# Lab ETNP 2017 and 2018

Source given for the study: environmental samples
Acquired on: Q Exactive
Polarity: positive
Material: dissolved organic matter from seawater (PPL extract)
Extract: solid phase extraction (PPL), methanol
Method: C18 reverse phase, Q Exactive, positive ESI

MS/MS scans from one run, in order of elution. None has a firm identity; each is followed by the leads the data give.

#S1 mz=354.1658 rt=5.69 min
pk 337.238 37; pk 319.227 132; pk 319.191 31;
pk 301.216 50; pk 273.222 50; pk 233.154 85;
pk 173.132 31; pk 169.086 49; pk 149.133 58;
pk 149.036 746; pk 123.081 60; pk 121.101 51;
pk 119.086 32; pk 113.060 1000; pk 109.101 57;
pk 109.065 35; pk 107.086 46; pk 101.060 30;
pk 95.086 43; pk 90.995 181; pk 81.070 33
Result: Fragments with one fitting formula: 149.133 C11H17+, 113.060 C6H9O2+, 109.101 C8H13+.

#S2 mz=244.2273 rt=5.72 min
pk 244.227 721 <precursor>; pk 227.201 1000 <C14H27O2+>; pk 226.217 262 <C14H28NO+>;
pk 226.180 33; pk 202.086 645; pk 191.180 232 <C14H23+>;
pk 183.174 115 <C12H23O+>; pk 174.091 86; pk 165.164 31;
pk 151.148 153 <C11H19+>; pk 149.133 90 <C11H17+>; pk 143.086 46;
pk 135.117 70; pk 123.117 131 <C9H15+>; pk 121.101 97;
pk 109.101 326 <C8H13+>; pk 107.086 68 <C8H11+>; pk 99.080 30;
pk 97.101 59 <C7H13+>; pk 95.086 456 <C7H11+>; pk 85.101 213 <C6H13+>;
pk 85.065 44 <C5H9O+>; pk 83.086 126 <C6H11+>; pk 81.070 139 <C6H9+>
Result: A weak lead: NAE 12:0, C14H29NO2, [M+H]+. (p = 0.55)

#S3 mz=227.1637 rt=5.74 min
pk 227.163 400 <precursor>; pk 209.190 145; pk 195.138 136 <C12H19O2+>;
pk 191.179 776; pk 177.164 54; pk 171.102 130 <C9H15O3+>;
pk 167.143 167 <C11H19O+>; pk 165.164 75 <C12H21+>; pk 153.127 61 <C10H17O+>;
pk 153.091 45 <C9H13O2+>; pk 151.148 1000 <C11H19+>; pk 149.132 470 <C11H17+>;
pk 141.127 74 <C9H17O+>; pk 139.112 113 <C9H15O+>; pk 139.075 117 <C8H11O2+>;
pk 137.132 86 <C10H17+>; pk 135.117 491 <C10H15+>; pk 127.112 142 <C8H15O+>;
pk 125.096 247 <C8H13O+>; pk 123.117 970 <C9H15+>; pk 123.081 55;
pk 121.101 645; pk 111.117 117 <C8H15+>; pk 111.080 172 <C7H11O+>;
pk 109.101 900 <C8H13+>; pk 107.086 452 <C8H11+>; pk 100.112 103;
pk 99.080 84 <C6H11O+>; pk 97.101 186 <C7H13+>; pk 97.065 51 <C6H9O+>;
pk 95.086 801 <C7H11+>; pk 93.070 168 <C7H9+>; pk 85.065 163 <C5H9O+>;
pk 83.086 322 <C6H11+>; pk 81.070 356 <C6H9+>; pk 79.054 53 <C6H7+>
Result: Ion C13H23O3+, likely [M+H]+ of C13H22O3; structure open. (p = 0.82)

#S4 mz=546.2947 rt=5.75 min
pk 303.253 131 <C17H35O4+>; pk 285.242 1000 <C17H33O3+>; pk 236.149 33;
pk 229.216 50 <C14H29O2+>; pk 211.206 286 <C14H27O+>; pk 137.133 32;
pk 123.117 64 <C9H15+>; pk 111.117 43 <C8H15+>; pk 109.101 115 <C8H13+>;
pk 97.101 57 <C7H13+>; pk 95.086 162 <C7H11+>; pk 85.101 88 <C6H13+>;
pk 83.086 36; pk 81.070 86 <C6H9+>
Result: A weak lead: SQMG 14:0, C23H44O11S, [M+NH4]+. (p = 0.67)

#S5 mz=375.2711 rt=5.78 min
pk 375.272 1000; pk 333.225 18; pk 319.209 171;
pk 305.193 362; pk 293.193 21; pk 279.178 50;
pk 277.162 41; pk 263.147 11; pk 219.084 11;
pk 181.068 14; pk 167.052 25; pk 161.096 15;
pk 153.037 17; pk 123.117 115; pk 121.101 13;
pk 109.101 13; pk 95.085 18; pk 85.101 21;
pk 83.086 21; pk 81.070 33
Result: Tentative formulas, best first: C24H39OS+ (score 0.39, explains 100%). Precursor loses C4H8 to 319.209. Fragments with one fitting formula: 123.117 C9H15+, 95.085 C7H11+, 85.101 C6H13+, 83.086 C6H11+, 81.070 C6H9+.

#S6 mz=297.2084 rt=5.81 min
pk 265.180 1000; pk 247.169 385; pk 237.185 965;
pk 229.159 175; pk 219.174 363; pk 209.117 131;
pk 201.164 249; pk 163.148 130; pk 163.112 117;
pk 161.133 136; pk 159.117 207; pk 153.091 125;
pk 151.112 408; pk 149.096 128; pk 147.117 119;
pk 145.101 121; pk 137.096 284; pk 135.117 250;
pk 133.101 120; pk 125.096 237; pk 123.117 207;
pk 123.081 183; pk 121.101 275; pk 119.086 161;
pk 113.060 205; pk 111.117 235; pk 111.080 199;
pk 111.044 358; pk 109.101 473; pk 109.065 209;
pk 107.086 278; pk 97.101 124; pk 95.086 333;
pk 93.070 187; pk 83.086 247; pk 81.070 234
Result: Fragments with one fitting formula: 163.148 C12H19+, 161.133 C12H17+, 147.117 C11H15+, 135.117 C10H15+, 133.101 C10H13+, 123.117 C9H15+, 119.086 C9H11+, 111.117 C8H15+, 109.101 C8H13+, 107.086 C8H11+, 97.101 C7H13+, 95.086 C7H11+, 93.070 C7H9+, 83.086 C6H11+, 81.070 C6H9+.

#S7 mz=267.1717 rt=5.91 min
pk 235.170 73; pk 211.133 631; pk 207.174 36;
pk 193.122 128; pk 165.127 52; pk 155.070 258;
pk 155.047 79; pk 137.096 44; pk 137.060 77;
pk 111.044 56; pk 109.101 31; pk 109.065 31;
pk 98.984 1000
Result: Likely Tributyl phosphate, CCCCOP(=O)(OCCCC)OCCCC (C12H27O4P, [M+H]+).

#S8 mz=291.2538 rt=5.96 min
pk 273.186 40; pk 259.170 35; pk 249.185 920;
pk 233.154 140; pk 175.112 68; pk 161.096 31;
pk 151.097 356 <C6H15O4+>; pk 133.101 32; pk 133.086 115;
pk 121.101 39; pk 119.085 32; pk 109.101 58 <C8H13+>;
pk 107.086 31; pk 107.070 59 <C4H11O3+>; pk 95.086 44 <C7H11+>;
pk 89.060 1000; pk 85.101 217 <C6H13+>
Result: Best ion formula, uncertain: C16H35O4+. This scan alone may not settle the call. (p = 0.73).
Chance of each structure for C16H34O4 [M+H]+: 2-[2-(2-decoxyethoxy)ethoxy]ethanol, CCCCCCCCCCOCCOCCOCCO: 0.17 | something else: 0.83

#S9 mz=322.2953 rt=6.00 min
pk 305.269 439 <C17H37O4+>; pk 278.190 142; pk 165.112 35;
pk 151.097 886 <C6H15O4+>; pk 147.101 45 <C7H15O3+>; pk 133.086 267;
pk 107.070 55 <C4H11O3+>; pk 99.117 84 <C7H15+>; pk 97.101 43 <C7H13+>;
pk 89.060 950; pk 85.101 1000 <C6H13+>; pk 83.086 95 <C6H11+>
Result: [M+NH4]+ of C17H36O4; a weak lead is 2-[2-(2-undecoxyethoxy)ethoxy]ethanol, CCCCCCCCCCCOCCOCCOCCO or something close to it. Class: Organooxygen compounds. (p = 0.68).
Chance of each structure for C17H36O4 [M+NH4]+: 2-[2-(2-undecoxyethoxy)ethoxy]ethanol, CCCCCCCCCCCOCCOCCOCCO: 0.68 | 2-[2-[2-(9-methyldecoxy)ethoxy]ethoxy]ethanol, CC(C)CCCCCCCCOCCOCCOCCO: 0.07 | something else: 0.25

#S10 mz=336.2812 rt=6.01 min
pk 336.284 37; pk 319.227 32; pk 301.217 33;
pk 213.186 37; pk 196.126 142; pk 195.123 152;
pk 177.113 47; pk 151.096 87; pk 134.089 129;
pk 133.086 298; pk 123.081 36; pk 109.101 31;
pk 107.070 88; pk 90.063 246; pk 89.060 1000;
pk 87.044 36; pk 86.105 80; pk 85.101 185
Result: Fragments with one fitting formula: 133.086 C6H13O3+, 107.070 C4H11O3+, 89.060 C4H9O2+, 85.101 C6H13+.

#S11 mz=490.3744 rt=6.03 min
pk 490.374 1000 <precursor>; pk 132.102 192 <C6H14NO2+>; pk 104.107 968 <C5H14NO+>;
pk 86.096 34
Result: Likely LDGCC 16:0, CCCCCCCCCCCCCCCC(=O)OCC(O)COC(OCC[N+](C)(C)C)C(=O)[O-] or a close isomer (C26H51NO7, [M+H]+). (p = 0.84).
Chance of each structure for C26H51NO7 [M+H]+: LDGCC 16:0, CCCCCCCCCCCCCCCC(=O)OCC(O)COC(OCC[N+](C)(C)C)C(=O)[O-]: 0.84 | something else: 0.16

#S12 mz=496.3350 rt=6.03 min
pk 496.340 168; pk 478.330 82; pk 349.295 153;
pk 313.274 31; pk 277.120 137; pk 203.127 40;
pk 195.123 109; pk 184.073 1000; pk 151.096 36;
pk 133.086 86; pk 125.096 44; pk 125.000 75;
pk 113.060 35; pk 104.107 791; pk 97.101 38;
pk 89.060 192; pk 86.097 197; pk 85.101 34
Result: Fragments with one fitting formula: 133.086 C6H13O3+, 104.107 C5H14NO+, 89.060 C4H9O2+, 86.097 C5H12N+.

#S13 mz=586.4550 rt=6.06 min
pk 569.425 88 <C29H61O10+>; pk 415.254 30; pk 287.259 49 <C17H35O3+>;
pk 243.233 58 <C15H31O2+>; pk 221.137 39; pk 177.126 31;
pk 177.112 177 <C8H17O4+>; pk 155.179 82 <C11H23+>; pk 149.097 37;
pk 141.091 31; pk 137.096 40 <C9H13O+>; pk 135.117 37;
pk 135.081 47 <C9H11O+>; pk 133.086 605 <C6H13O3+>; pk 131.070 36;
pk 123.117 40 <C9H15+>; pk 123.080 79; pk 121.101 61;
pk 119.086 31; pk 117.091 99 <C6H13O2+>; pk 113.060 57 <C6H9O2+>;
pk 109.101 68 <C8H13+>; pk 109.065 41 <C7H9O+>; pk 105.070 33;
pk 99.117 59 <C7H15+>; pk 97.101 51 <C7H13+>; pk 97.065 78 <C6H9O+>;
pk 95.086 55 <C7H11+>; pk 89.060 1000 <C4H9O2+>; pk 87.044 39;
pk 85.101 267 <C6H13+>; pk 83.086 37; pk 81.070 56 <C6H9+>
Result: [M+NH4]+ of C29H60O10; a weak lead is CCCCCCCCCCCOCCOCCOCCOCCOCCOCCOCCOCCOCCO or something close to it. Class: Organooxygen compounds. (p = 0.67).
Chance of each structure for C29H60O10 [M+NH4]+: CCCCCCCCCCCOCCOCCOCCOCCOCCOCCOCCOCCOCCO: 0.67 | something else: 0.33

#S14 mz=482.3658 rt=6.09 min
pk 437.347 54 <C23H49O7+>; pk 305.269 562 <C17H37O4+>; pk 283.176 45 <C12H27O7+>;
pk 243.231 41 <C15H31O2+>; pk 227.201 629 <C14H27O2+>; pk 177.113 52 <C8H17O4+>;
pk 175.148 33; pk 153.091 36; pk 151.097 802 <C6H15O4+>;
pk 149.097 30; pk 143.070 56 <C7H11O3+>; pk 133.086 310 <C6H13O3+>;
pk 129.054 38; pk 125.059 30; pk 123.117 53 <C9H15+>;
pk 123.080 84; pk 121.101 48; pk 115.076 41 <C6H11O2+>;
pk 113.060 68 <C6H9O2+>; pk 111.044 56 <C6H7O2+>; pk 109.101 32;
pk 109.065 36; pk 107.070 75 <C4H11O3+>; pk 101.060 153 <C5H9O2+>;
pk 99.044 105 <C5H7O2+>; pk 97.101 36; pk 97.065 36;
pk 95.086 61 <C7H11+>; pk 89.060 1000 <C4H9O2+>; pk 87.044 117 <C4H7O2+>;
pk 85.101 159 <C6H13+>; pk 85.029 374 <C4H5O2+>; pk 83.086 38;
pk 83.049 71 <C5H7O+>; pk 81.070 32; pk 75.044 46 <C3H7O2+>
Result: Ion C24H52NO8+, likely [M+NH4]+ of C24H48O8; structure open. (p = 0.86)

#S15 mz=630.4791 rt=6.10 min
pk 613.452 41 <C31H65O11+>; pk 287.258 43 <C17H35O3+>; pk 243.232 60 <C15H31O2+>;
pk 221.138 31; pk 177.112 174 <C8H17O4+>; pk 155.180 34;
pk 133.086 550 <C6H13O3+>; pk 117.091 89 <C6H13O2+>; pk 97.101 34;
pk 89.060 1000 <C4H9O2+>; pk 87.044 72 <C4H7O2+>; pk 85.101 195 <C6H13+>
Result: [M+NH4]+ of C31H64O11; a weak lead is CCCCCCCCCCCOCCOCCOCCOCCOCCOCCOCCOCCOCCOCCO or something close to it. Class: Organooxygen compounds. (p = 0.58).
Chance of each structure for C31H64O11 [M+NH4]+: CCCCCCCCCCCOCCOCCOCCOCCOCCOCCOCCOCCOCCOCCO: 0.58 | something else: 0.42
